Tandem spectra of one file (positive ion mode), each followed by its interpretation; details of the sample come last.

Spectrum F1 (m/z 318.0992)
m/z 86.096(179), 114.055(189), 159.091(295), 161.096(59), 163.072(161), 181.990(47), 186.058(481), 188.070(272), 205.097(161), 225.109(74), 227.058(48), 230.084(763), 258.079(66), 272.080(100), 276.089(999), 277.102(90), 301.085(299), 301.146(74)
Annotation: Losses from the precursor: C2H2O to 276.089, C5H8O4 to 186.058. Small ions: 159.091 C10H11N2+, 114.055 C5H8NO2+, 86.096 C5H12N+. Commonly read as 159.091 (tryptophan immonium), 86.096 (leucine or isoleucine immonium), though other structures fit. Retention 184 s.

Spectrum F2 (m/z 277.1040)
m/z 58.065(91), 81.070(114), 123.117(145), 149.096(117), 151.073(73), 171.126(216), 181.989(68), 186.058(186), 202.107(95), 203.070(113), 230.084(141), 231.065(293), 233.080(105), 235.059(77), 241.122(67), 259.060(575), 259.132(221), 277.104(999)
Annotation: Composition C13H18NaO5+; not identified further. This scan alone may not settle the call. Retention 184 s.

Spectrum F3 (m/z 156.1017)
m/z 56.965(90), 58.065(474) <C3H8N+ (loss of C5H6O2)>, 67.054(185) <C5H7+ (loss of C3H7NO2)>, 69.070(217) <C5H9+ (loss of C3H5NO2)>, 81.070(94) <C6H9+ (loss of C2H5NO2)>, 83.085(221) <C6H11+ (loss of C2H3NO2)>, 86.096(214) <C5H12N+ (loss of C3H2O2)>, 95.013(110), 95.049(183) <C6H7O+ (loss of C2H7NO)>, 95.085(148) <C7H11+ (loss of CH3NO2)>, 97.028(114) <C5H5O2+ (loss of C3H9N)>, 97.065(201) <C6H9O+ (loss of C2H5NO)>, 109.101(125), 111.080(194) <C7H11O+ (loss of CH3NO)>, 128.107(999) <C7H14NO+ (loss of CO)>, 139.039(95), 139.075(110) <C8H11O2+ (loss of NH3)>, 156.102(597) <C8H14NO2+ (precursor)>
Annotation: Tentatively Bemegride, CCC1(C)CC(=O)NC(=O)C1 or a related isomer (C8H13NO2, [M+H]+). Retention 185 s.
Chance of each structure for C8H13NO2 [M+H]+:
Bemegride, CCC1(C)CC(=O)NC(=O)C1 (36%)
3,3-diethylpyrrolidine-2,5-dione, CCC1(CC)CC(=O)NC1=O (5%)
none of these (59%)

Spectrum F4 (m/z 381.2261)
m/z 109.101(217) <C8H13+>, 123.044(205) <C7H7O2+>, 134.060(220), 145.101(330) <C11H13+>, 158.060(122), 187.148(291) <C14H19+>, 190.062(271) <C11H10O3+•>, 192.059(249), 205.158(199) <C14H21O+>, 213.127(125), 241.122(144), 259.132(295), 286.022(301), 287.016(999), 309.184(210) <C21H25O2+ (loss of H8O4)>, 327.195(644) <C21H27O3+ (loss of 3 H2O)>, 345.205(399) <C21H29O4+ (loss of 2 H2O)>, 363.216(189) <C21H31O5+ (loss of H2O)>
Annotation: Ion C21H33O6+, likely [M+H]+ of C21H32O6; structure open. Retention 185 s.

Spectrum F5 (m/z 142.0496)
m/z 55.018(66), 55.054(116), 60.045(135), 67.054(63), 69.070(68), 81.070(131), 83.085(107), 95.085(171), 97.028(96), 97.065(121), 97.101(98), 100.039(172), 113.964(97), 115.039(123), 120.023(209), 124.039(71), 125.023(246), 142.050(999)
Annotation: Ion formula probably C6H8NO3+. This scan alone may not settle the call. Retention 186 s.

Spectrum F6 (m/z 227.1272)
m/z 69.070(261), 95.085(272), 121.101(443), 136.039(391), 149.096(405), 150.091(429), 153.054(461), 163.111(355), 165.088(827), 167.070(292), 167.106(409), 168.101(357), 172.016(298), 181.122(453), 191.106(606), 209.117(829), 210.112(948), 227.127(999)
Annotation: Losses from the precursor: H2O to 209.117, 2 H2O to 191.106, CH2O2 to 181.122, C2H4O2 to 167.106. Small ions: 163.111 C11H15O+, 153.054 C8H9O3+, 150.091 C9H12NO+, 149.096 C10H13O+, 121.101 C9H13+, 95.085 C7H11+, 69.070 C5H9+. Retention 186 s.

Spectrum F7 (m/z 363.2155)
m/z 67.054(145) <C5H7+>, 95.049(142) <C6H7O+>, 107.085(133) <C8H11+>, 109.101(999) <C8H13+>, 119.085(132) <C9H11+>, 123.044(200) <C7H7O2+>, 125.096(144) <C8H13O+>, 145.101(309) <C11H13+>, 182.044(470), 187.148(215) <C14H19+>, 205.158(145) <C14H21O+>, 231.137(138) <C15H19O2+>, 259.132(277) <C16H19O3+>, 284.104(198), 327.194(336) <C21H27O3+ (loss of 2 H2O)>, 345.205(300) <C21H29O4+ (loss of H2O)>, 346.165(263), 363.217(278) <C21H31O5+ (precursor)>
Annotation: Ion C21H31O5+, likely [M+H]+ of C21H30O5; structure open. Retention 188 s.

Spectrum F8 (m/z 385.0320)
m/z 74.096(28) <C4H12N+>, 81.070(19) <C6H9+>, 86.096(23) <C5H12N+>, 97.028(55) <C5H5O2+>, 99.044(17) <C5H7O2+>, 102.091(30) <C5H12NO+>, 105.070(16) <C8H9+>, 134.060(18) <C8H8NO+>, 147.117(34) <C11H15+>, 196.097(33) <C10H14NO3+>, 245.151(30), 281.101(18), 289.013(58) <C11H11Cl2N2O3+ (loss of C3H5NaO2)>, 325.011(223) <C12H12Cl2N2NaO3+ (loss of C2H4O2)>, 326.015(22), 331.119(26), 367.137(65), 385.032(999) <C14H16Cl2N2NaO5+ (precursor)>
Annotation: Ion formula probably C14H16Cl2N2NaO5+. Another ion of the same compound would help confirm this. Retention 188 s.

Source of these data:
Species: Alternaria
Mass spectrometer: Q Exactive
Extract: ethyl acetate
Method: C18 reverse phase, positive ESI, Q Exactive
Material: fungal culture extract
Time: 3 weeks
Title: Chemical and Genetic Fungal Diversity
MassIVE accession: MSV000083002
